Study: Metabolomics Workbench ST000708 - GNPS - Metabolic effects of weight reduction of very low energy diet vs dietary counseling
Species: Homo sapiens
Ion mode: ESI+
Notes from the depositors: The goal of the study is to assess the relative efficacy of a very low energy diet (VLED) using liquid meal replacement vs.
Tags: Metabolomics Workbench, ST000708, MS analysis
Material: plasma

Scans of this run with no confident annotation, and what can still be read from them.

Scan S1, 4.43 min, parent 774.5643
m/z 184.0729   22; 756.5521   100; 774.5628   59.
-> Likely the lipid PC 34:2;O (C42H80NO9P, [M+H]+). Estimated probability 0.75.
Annotated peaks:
  184.0729 C5H15NO4P+
  756.5521 C42H79NO8P+ (H2O lost)
  774.5628 precursor

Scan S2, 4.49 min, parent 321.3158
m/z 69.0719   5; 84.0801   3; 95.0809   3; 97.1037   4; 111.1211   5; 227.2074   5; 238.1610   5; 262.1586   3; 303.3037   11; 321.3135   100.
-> Small ions: 84.0801 C5H10N+.

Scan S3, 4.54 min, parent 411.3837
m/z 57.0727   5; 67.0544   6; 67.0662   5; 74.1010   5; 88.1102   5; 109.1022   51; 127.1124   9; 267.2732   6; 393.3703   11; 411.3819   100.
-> Best ion formula, uncertain: C26H51O3+. This scan alone may not settle the call. Estimated probability 0.77.
Annotated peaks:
  67.0544 C5H7+
  109.1022 C8H13+
  127.1124 C8H15O+
  393.3703 C26H49O2+ (H2O lost)
  411.3819 precursor

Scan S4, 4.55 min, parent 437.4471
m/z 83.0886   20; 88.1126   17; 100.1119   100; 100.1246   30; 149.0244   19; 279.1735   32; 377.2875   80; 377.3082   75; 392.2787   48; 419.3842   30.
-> Small ions: 100.1119 C6H14N+, 88.1126 C5H14N+.

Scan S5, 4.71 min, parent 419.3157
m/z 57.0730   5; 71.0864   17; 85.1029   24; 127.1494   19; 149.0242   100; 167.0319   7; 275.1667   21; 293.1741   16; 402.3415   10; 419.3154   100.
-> Best ion formula, uncertain: C26H43O4+. Another ion of the same compound would help confirm this. Estimated probability 0.81.
Annotated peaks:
  71.0864 C5H11+
  149.0242 C8H5O3+
  293.1741 C17H25O4+
  419.3154 precursor

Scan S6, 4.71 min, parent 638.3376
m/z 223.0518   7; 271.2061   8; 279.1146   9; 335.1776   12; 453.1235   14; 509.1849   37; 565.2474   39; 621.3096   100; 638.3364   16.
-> Best ion formula, uncertain: C33H54NO7P2+. Estimated probability 0.59.
Annotated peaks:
  223.0518 C11H12O3P+
  271.2061 C19H27O+
  279.1146 C15H20O3P+
  453.1235 C21H27O7P2+
  509.1849 C25H35O7P2+
  565.2474 C29H43O7P2+ (C4H11N lost)
  621.3096 C33H51O7P2+ (NH3 lost)
  638.3364 precursor
Ranked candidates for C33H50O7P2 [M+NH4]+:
  CC(C)(C)c1ccc(OP2OCC3(CO2)COP(=O)(Oc2ccc(C(C)(C)C)cc2C(C)(C)C)OC3)c(C(C)(C)C)c1, p=39%
  not listed, p=61%

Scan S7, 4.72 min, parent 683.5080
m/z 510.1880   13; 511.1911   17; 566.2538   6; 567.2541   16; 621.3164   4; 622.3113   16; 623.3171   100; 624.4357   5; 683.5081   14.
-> Best ion formula, uncertain: C36H73N2NaO6P+. Much of the strong signal is not assigned to this ion.

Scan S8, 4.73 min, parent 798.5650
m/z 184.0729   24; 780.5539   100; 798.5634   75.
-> Likely formula C44H80NO9P ([M+H]+, ion C44H81NO9P+). Estimated probability 0.89.
Annotated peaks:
  184.0729 C5H15NO4P+
  780.5539 C44H79NO8P+ (H2O lost)
  798.5634 precursor

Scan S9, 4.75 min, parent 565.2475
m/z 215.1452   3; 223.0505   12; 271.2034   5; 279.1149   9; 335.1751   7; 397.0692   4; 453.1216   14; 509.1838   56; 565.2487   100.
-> Best ion formula, uncertain: C29H43O7P2+. Estimated probability 0.58.
Annotated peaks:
  453.1216 C21H27O7P2+
  509.1838 C25H35O7P2+ (C4H8 lost)
  565.2487 precursor

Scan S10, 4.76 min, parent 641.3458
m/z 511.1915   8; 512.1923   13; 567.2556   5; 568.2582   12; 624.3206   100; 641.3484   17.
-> Neutral losses: NH3 to 624.3206. Ranked ion formulas (unconfirmed): C28H53N2O14+, score 0.09.

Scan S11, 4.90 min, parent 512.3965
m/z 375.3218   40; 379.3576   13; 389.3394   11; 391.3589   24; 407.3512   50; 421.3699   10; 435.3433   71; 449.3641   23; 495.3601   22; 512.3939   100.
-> Likely formula C29H50O6 ([M+NH4]+, ion C29H54NO6+). This scan alone may not settle the call. Estimated probability 0.86.
Annotated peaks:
  379.3576 C25H47O2+
  389.3394 C26H45O2+
  391.3589 C26H47O2+
  407.3512 C26H47O3+
  421.3699 C27H49O3+ (C2H5NO3 lost)
  449.3641 C28H49O4+ (CH5NO2 lost)
  512.3939 precursor

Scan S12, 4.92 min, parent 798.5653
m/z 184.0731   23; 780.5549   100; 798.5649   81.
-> Likely formula C44H80NO9P ([M+H]+, ion C44H81NO9P+). Likely class: Glycerophospholipids. Estimated probability 0.89.
Annotated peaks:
  184.0731 C5H15NO4P+
  780.5549 C44H79NO8P+ (H2O lost)
  798.5649 precursor

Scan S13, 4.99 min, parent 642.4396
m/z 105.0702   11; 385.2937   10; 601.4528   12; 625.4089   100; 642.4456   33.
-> Best ion formula, uncertain: C38H60NO7+. Estimated probability 0.51.
Annotated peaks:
  105.0702 C8H9+
  385.2937 C22H41O5+
  625.4089 C38H57O7+ (NH3 lost)
Ranked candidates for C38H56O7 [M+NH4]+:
  CCCCCCCCCCCCCCCC(=O)OCC(O)C1OC(c2ccc(C)cc2)OC2COC(c3ccc(C)cc3)OC21 (in silico), p=10%
  not listed, p=90%

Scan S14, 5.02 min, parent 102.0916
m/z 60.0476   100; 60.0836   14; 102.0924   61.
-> Best ion formula, uncertain: C5H12NO+. Much of the strong signal is not assigned to this ion.

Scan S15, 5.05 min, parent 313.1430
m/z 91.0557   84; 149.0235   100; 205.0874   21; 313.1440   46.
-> Ion formula C19H21O4+; adduct and structure open. This scan alone may not settle the call.

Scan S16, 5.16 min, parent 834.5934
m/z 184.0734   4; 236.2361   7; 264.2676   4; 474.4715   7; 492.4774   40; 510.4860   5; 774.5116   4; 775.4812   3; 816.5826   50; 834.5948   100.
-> Tentatively the lipid Hex2Cer 32:1;O2 (C44H83NO13, [M+H]+). Estimated probability 0.57.
Annotated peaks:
  236.2361 C16H30N+
  264.2676 C18H34N+
  492.4774 C32H62NO2+
  510.4860 C32H64NO3+
  816.5826 C44H82NO12+ (H2O lost)
  834.5948 precursor

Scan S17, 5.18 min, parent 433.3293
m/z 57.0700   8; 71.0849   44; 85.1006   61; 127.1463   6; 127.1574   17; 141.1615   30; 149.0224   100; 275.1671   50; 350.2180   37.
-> Likely formula C27H44O4 ([M+H]+, ion C27H45O4+). Estimated probability 0.96.
Annotated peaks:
  57.0700 C4H9+
  71.0849 C5H11+
  85.1006 C6H13+
  149.0224 C8H5O3+
Ranked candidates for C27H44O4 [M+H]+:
  2-O-decyl 1-O-nonyl benzene-1,2-dicarboxylate, CCCCCCCCCCOC(=O)c1ccccc1C(=O)OCCCCCCCCC, p=30%
  CC(C)CCCCCCCOC(=O)c1ccccc1C(=O)OCCCCCCC(C)C, p=3%
  CC(CCCOC(=O)c1ccccc1C(=O)OCCC(C)CC(C)(C)C)CC(C)(C)C (in silico), p=3%
  not listed, p=64%

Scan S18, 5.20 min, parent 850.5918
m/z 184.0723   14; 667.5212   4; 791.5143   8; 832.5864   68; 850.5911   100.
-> Likely the lipid PC 40:6;O (C48H84NO9P, [M+H]+). Estimated probability 0.85.
Annotated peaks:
  184.0723 C5H15NO4P+
  667.5212 C43H72O3P+
  832.5864 C48H83NO8P+ (H2O lost)
  850.5911 precursor

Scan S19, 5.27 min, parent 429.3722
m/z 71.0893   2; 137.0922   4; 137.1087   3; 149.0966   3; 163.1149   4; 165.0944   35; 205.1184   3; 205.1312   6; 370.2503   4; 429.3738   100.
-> Best ion formula, uncertain: C29H49O2+. This scan alone may not settle the call.

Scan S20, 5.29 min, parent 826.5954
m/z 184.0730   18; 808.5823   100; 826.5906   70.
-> Likely formula C46H84NO9P ([M+H]+, ion C46H85NO9P+). Estimated probability 0.84.
Annotated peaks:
  184.0730 C5H15NO4P+
  808.5823 C46H83NO8P+ (H2O lost)
  826.5906 precursor

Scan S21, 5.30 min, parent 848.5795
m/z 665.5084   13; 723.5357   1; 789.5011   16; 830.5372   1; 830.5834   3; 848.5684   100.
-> Likely the lipid PC 38:4;O (C46H84NO9P, [M+Na]+). Estimated probability 0.87.
Annotated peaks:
  789.5011 C43H75NaO9P+ (C3H9N lost)
  848.5684 precursor

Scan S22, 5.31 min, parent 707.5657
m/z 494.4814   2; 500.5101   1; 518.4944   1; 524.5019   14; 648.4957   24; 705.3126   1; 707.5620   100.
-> Neutral losses: C3H9N to 648.4957. Ranked ion formulas (unconfirmed): C38H80N2O7P+, score 0.10.

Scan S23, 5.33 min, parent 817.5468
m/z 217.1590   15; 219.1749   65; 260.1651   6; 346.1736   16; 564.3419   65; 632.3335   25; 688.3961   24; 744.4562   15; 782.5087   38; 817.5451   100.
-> Likely formula C48H69N3O7 ([M+NH4]+, ion C48H73N4O7+). Estimated probability 0.74.
Annotated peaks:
  217.1590 C15H21O+
  219.1749 C15H23O+
  260.1651 C16H22NO2+
  564.3419 C33H46N3O5+
  632.3335 C36H46N3O7+
  688.3961 C40H54N3O7+
  744.4562 C44H62N3O7+ (C4H11N lost)
  782.5087 C48H68N3O6+ (H2O + NH3 lost)
  817.5451 precursor
Ranked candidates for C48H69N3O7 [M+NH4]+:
  CC(C)(C)c1cc(Cn2c(=O)n(Cc3cc(C(C)(C)C)c(O)c(C(C)(C)C)c3)c(=O)n(C(O)c3cc(C(C)(C)C)c(O)c(C(C)(C)C)c3)c2=O)cc(C(C)(C)C)c1O (in silico), p=12%
  CC(C)(C)c1cc(Cn2c(=O)n(Cc3cc(C(C)(C)C)c(O)c(C(C)(C)C)c3)c(=O)n(Cc3cc(C(C)(C)C)c(O)c(C(C)(C)CO)c3)c2=O)cc(C(C)(C)C)c1O (in silico), p=4%
  not listed, p=84%

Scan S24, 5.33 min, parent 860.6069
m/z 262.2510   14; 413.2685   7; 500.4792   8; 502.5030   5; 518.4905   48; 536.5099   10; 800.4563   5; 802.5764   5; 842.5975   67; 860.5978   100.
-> Neutral losses: H2O to 842.5975. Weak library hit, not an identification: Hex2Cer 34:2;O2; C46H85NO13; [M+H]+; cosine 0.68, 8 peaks.

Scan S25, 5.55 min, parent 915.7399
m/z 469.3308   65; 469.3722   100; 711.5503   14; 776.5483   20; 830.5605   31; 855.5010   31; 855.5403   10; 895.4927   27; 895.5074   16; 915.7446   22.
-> Best ion formula, uncertain: C58H100NaO6+.

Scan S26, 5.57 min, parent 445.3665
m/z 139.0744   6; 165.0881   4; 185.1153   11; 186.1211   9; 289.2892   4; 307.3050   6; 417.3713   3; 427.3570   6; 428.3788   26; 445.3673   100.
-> Best ion formula, uncertain: C29H49O3+. This scan alone may not settle the call.

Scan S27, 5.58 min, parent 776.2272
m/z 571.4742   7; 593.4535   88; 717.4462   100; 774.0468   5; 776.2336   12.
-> Likely siloxane background ion. This scan alone may not settle the call. Estimated probability 0.87.

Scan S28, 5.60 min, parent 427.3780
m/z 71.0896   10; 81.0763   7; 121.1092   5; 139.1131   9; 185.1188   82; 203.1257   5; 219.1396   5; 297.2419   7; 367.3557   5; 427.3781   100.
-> Ion formula C26H51O4+; adduct and structure open. This scan alone may not settle the call.

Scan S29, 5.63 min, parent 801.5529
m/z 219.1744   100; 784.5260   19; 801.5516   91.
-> Tentatively Irganox 3114, CC(C)(C)c1cc(Cn2c(=O)n(Cc3cc(C(C)(C)C)c(O)c(C(C)(C)C)c3)c(=O)n(Cc3cc(C(C)(C)C)c(O)c(C(C)(C)C)c3)c2=O)cc(C(C)(C)C)c1O (C48H69N3O6, [M+NH4]+). Estimated probability 0.65.
Annotated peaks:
  219.1744 C15H23O+
  784.5260 C48H70N3O6+ (NH3 lost)
  801.5516 precursor
Ranked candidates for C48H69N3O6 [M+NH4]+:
  Irganox 3114, CC(C)(C)c1cc(Cn2c(=O)n(Cc3cc(C(C)(C)C)c(O)c(C(C)(C)C)c3)c(=O)n(Cc3cc(C(C)(C)C)c(O)c(C(C)(C)C)c3)c2=O)cc(C(C)(C)C)c1O, p=65%
  not listed, p=35%

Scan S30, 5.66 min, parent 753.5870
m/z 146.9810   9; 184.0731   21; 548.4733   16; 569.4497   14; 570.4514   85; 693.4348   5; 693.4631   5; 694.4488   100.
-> Best ion formula, uncertain: C43H82N2O6P+. Estimated probability 0.82.
Annotated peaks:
  184.0731 C5H15NO4P+

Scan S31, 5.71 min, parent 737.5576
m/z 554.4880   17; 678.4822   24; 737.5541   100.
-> Likely formula C40H79N2O6P ([M+Na]+, ion C40H79N2NaO6P+). Estimated probability 0.98.
Annotated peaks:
  678.4822 C37H70NNaO6P+ (C3H9N lost)
  737.5541 precursor

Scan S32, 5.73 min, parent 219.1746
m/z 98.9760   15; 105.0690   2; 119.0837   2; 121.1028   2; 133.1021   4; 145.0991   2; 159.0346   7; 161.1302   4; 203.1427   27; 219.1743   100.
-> Ion formula C15H23O+; adduct and structure open. This scan alone may not settle the call. Estimated probability 0.98.
Annotated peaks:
  105.0690 C8H9+
  133.1021 C10H13+ (C5H10O lost)
  203.1427 C14H19O+ (CH4 lost)
  219.1743 precursor
Ranked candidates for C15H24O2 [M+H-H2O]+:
  3,5-Di-tert-butyl-4-hydroxybenzyl alcohol, CC(C)(C)c1cc(CO)cc(C(C)(C)C)c1O, p=30%
  not listed, p=70%

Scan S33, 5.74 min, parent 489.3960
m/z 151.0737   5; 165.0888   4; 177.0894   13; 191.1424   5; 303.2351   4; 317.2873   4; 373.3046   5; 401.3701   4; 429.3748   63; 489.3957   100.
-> Best ion formula, uncertain: C31H53O4+. This scan alone may not settle the call. Estimated probability 0.84.
Annotated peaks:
  191.1424 C13H19O+
  429.3748 C29H49O2+ (C2H4O2 lost)
  489.3957 precursor

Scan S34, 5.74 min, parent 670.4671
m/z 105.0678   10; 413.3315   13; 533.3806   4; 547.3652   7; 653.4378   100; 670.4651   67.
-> [M+NH4]+ of C40H60O7; a weak lead is CCCCCCCCCCCCCCCCCC(=O)OCC(O)C1OC(c2ccc(C)cc2)OC2COC(c3ccc(C)cc3)OC21 or something close to it. Estimated probability 0.59.
Annotated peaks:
  413.3315 C27H43NO2+•
  533.3806 C32H53O6+
  547.3652 C32H51O7+
  653.4378 C40H61O7+ (NH3 lost)
  670.4651 precursor
Ranked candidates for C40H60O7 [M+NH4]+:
  CCCCCCCCCCCCCCCCCC(=O)OCC(O)C1OC(c2ccc(C)cc2)OC2COC(c3ccc(C)cc3)OC21, p=59%
  not listed, p=41%
